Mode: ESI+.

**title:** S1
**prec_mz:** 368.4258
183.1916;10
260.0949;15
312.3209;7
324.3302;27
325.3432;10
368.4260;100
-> Tentative composition C25H54N+. RT 12.8 min.

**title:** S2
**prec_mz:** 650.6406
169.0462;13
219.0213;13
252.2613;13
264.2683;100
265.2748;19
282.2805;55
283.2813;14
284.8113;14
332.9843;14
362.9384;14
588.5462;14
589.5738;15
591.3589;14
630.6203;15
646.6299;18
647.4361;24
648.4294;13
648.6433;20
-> Tentatively the lipid Cer 42:1;O2 (C42H83NO3, [M+H]+). Some main peaks are unassigned, so the spectrum may be mixed. RT 11.3 min.

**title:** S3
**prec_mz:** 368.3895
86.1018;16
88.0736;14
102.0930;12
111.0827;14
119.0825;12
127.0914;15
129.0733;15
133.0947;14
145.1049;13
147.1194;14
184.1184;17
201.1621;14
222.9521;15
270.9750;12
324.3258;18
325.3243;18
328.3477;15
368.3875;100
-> Tentative composition C24H50NO+. A better scan would help confirm this. Some main peaks are unassigned, so the spectrum may be mixed. RT 11.8 min.

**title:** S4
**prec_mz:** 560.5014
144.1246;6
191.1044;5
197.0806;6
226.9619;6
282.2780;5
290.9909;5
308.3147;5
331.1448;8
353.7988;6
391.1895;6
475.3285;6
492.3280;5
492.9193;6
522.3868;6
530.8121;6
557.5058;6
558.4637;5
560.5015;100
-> Composition C34H67NNaO3+; not identified further. This ion alone may not settle the call. RT 12.5 min.

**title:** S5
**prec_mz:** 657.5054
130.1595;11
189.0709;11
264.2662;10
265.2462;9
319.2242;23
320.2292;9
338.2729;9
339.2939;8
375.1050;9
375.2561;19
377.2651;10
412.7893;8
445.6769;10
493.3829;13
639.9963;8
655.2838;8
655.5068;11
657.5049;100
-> Tentative composition C39H70NaO6+. A better scan would help confirm this. RT 11.8 min.

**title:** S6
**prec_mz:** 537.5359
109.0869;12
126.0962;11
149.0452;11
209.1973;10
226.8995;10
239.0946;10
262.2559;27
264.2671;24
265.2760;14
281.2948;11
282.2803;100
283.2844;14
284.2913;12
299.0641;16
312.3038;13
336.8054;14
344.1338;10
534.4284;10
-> Tentative composition C34H69N2O2+. A better scan would help confirm this. RT 11.5 min.
Fragment ions: 282.2803 = C18H36NO+; 281.2948 = C18H37N2+; 264.2671 = C18H34N+
Candidates for C34H68N2O2 [M+H]+, with the chance of each: 26% N-[2-(hexadecanoylamino)ethyl]hexadecanamide, CCCCCCCCCCCCCCCC(=O)NCCNC(=O)CCCCCCCCCCCCCCC; 74% not listed

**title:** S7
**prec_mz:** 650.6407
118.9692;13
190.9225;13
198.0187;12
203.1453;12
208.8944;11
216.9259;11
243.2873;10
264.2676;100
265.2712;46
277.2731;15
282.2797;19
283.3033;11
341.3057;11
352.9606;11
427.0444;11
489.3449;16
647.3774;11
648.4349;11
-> Probably Cer 42:1;O2, C42H83NO3, as [M+H]+. Some main peaks are unassigned, so the spectrum may be mixed. RT 12.3 min.

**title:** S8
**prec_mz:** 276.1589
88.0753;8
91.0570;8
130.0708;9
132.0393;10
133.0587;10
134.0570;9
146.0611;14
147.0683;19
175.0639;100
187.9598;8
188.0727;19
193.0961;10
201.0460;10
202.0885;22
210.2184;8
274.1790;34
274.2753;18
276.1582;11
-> C16H22NO3+; most likely C16H21NO3 as [M+H]+. No structure assigned. Class: Quinolines and derivatives. RT 11.1 min.
Fragment ions: 276.1582 = precursor; 146.0611 = C9H8NO+; 88.0753 = C4H10NO+
Candidates for C16H21NO3 [M+H]+, with the chance of each: 11% 3-hydroxy-2-(7-hydroxyheptyl)-1H-quinolin-4-one, OCCCCCCCc1nc2ccccc2c(O)c1O (in silico); 89% not listed

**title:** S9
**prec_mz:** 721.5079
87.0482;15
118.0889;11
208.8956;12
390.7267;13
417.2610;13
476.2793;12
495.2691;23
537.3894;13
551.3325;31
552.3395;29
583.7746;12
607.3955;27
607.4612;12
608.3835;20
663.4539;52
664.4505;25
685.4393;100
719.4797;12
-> Tentative composition C44H70N2O4P+. This ion alone may not settle the call. RT 12.8 min.
Fragment ions: 664.4505 = C41H63NO4P+ loss of C3H7N; 663.4539 = C42H64O4P+ loss of C2H6N2; 608.3835 = C37H55NO4P+; 551.3325 = C34H48O4P+; 495.2691 = C30H40O4P+

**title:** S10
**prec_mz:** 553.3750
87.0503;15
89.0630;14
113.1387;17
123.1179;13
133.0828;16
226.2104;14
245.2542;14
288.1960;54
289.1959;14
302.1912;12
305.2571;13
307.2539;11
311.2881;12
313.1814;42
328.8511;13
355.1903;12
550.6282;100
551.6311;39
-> Small ions: 123.1179 C9H15+. RT 12.7 min.

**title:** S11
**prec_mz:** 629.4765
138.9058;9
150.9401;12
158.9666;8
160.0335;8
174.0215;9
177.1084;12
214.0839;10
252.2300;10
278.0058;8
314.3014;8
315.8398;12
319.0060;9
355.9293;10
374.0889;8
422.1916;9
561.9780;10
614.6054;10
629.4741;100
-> Tentative composition C37H66NaO6+. A better scan would help confirm this. RT 11.2 min.

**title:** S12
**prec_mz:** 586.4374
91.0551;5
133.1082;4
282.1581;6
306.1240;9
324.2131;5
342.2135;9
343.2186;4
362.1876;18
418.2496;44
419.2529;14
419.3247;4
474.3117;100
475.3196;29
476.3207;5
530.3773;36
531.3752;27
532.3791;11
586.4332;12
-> C36H61NO3P+; most likely C36H60NO3P as [M+H]+. No structure assigned. Class: Benzene and substituted derivatives. RT 11.7 min.
Fragment ions: 586.4332 = precursor; 530.3773 = C32H53NO3P+ loss of C4H8; 474.3117 = C28H45NO3P+; 418.2496 = C24H37NO3P+; 362.1876 = C20H29NO3P+; 306.1240 = C16H21NO3P+; 91.0551 = C7H7+
Candidates for C36H60NO3P [M+H]+, with the chance of each: 11% CCCCN(CCCC)P(=O)(Oc1ccc(C(C)(C)C)cc1C(C)(C)C)Oc1ccc(C(C)(C)C)cc1C(C)(C)C (in silico); 3% CC(C)(C)c1cc(C(C)(C)C)c(OP(N)(=O)Oc2c(C(C)(C)C)cc(C(C)(C)C)cc2C(C)(C)C)c(C(C)(C)C)c1 (in silico); 86% not listed

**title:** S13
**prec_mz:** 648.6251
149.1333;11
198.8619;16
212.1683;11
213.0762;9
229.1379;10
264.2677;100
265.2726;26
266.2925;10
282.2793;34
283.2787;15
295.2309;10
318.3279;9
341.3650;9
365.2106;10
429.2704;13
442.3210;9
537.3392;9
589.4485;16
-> Probably Cer 42:2;O2, C42H81NO3, as [M+H]+. RT 11.1 min.
Fragment ions: 282.2793 = C18H36NO+; 264.2677 = C18H34N+; 149.1333 = C11H17+

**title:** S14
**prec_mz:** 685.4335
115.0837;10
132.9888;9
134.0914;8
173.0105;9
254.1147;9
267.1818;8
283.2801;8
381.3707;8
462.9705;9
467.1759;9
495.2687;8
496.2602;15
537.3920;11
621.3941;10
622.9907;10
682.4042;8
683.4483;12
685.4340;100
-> Composition C42H63NaO4P+; not identified further. This ion alone may not settle the call. RT 12.8 min.

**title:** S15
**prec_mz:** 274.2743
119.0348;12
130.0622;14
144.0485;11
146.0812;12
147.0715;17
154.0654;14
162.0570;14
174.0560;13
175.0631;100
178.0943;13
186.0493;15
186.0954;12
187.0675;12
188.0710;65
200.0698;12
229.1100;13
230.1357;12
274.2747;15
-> Tentative composition C16H36NO2+. Some main peaks are unassigned, so the spectrum may be mixed. RT 11.9 min.

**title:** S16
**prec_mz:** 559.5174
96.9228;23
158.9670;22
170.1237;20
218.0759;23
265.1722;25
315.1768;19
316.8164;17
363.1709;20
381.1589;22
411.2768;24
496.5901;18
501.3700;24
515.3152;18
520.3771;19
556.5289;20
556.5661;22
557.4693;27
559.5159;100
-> Tentative composition C34H68N2NaO2+. This ion alone may not settle the call. Some main peaks are unassigned, so the spectrum may be mixed. RT 11.1 min.

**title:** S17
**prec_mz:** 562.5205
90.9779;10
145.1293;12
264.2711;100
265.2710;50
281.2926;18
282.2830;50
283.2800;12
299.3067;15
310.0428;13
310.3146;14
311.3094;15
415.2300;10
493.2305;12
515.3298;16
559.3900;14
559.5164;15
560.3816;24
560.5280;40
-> Tentative composition C36H68NO3+. Some main peaks are unassigned, so the spectrum may be mixed. RT 11.6 min.

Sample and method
Mass spectrometer: maXis
Run type: blank
Data set: CF Strains ASM Media
